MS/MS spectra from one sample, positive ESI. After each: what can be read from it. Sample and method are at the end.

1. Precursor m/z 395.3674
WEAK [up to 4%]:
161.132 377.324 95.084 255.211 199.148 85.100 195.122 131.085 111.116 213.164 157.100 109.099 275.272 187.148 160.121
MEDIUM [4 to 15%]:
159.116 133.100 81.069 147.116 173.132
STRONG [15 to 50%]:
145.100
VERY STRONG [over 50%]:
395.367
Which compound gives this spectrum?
Ion formula probably C29H47+. Likely class: Steroids and steroid derivatives. Retention 417 s.
Possible structures (probability): Ikshusterol, CCC(CCC(C)C1CCC2C3C(O)C=C4CC(O)CCC4(C)C3CCC12C)C(C)C as [M+H-2H2O]+ 0.19; Stigmast-4-ene-3,6-diol, CCC(CCC(C)C1CCC2C3CC(O)C4=CC(O)CCC4(C)C3CCC12C)C(C)C as [M+H-2H2O]+ 0.04; CCC(CCC(C)C1CCC2C3C=CC4=CC=CCC4(C)C3CCC12C)C(C)C as [M+H]+ 0.04; not listed 0.73
Peaks: 395.367 = precursor; 275.272 = C20H35+; 199.148 = C15H19+; 173.132 = C13H17+; 161.132 = C12H17+; 159.116 = C12H15+; 157.100 = C12H13+; 147.116 = C11H15+; 145.100 = C11H13+; 133.100 = C10H13+; 131.085 = C10H11+; 111.116 = C8H15+; 85.100 = C6H13+; 81.069 = C6H9+

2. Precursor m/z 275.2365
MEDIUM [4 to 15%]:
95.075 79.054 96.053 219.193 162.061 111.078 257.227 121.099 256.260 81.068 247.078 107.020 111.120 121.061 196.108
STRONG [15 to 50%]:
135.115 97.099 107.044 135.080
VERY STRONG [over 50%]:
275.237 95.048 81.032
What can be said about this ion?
Ion C19H31O+, likely [M+H]+ of C19H30O; structure open. Retention 417 s.
Possible structures for C19H30O [M+H]+ (probability): Androstenol, CC12C=CCC1C1CCC3CC(O)CCC3(C)C1CC2 0.25; 3-[(Z)-tridec-8-enyl]phenol, CCCCC=CCCCCCCCc1cccc(O)c1 0.08; not listed 0.67
Peaks: 275.237 = precursor; 135.115 = C10H15+; 135.080 = C9H11O+; 95.048 = C6H7O+; 79.054 = C6H7+

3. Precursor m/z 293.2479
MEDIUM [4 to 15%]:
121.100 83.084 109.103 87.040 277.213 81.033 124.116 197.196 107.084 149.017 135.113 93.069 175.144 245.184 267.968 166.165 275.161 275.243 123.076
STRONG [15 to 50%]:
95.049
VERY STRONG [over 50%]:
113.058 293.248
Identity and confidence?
Candidate ion formulas, none certain: C19H33O2+ (30% of fragment height). Low-mass fragments fit 121.100 C9H13+, 93.069 C7H9+. Retention 417 s.

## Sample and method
Organism or sample type: Homo sapiens
Acquired on: maXis
Preparation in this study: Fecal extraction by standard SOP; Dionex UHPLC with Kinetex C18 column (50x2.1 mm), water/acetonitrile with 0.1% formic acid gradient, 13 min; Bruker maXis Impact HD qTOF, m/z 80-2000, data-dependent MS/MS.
Sample metadata: material: feces
Title: Danone fermentation study
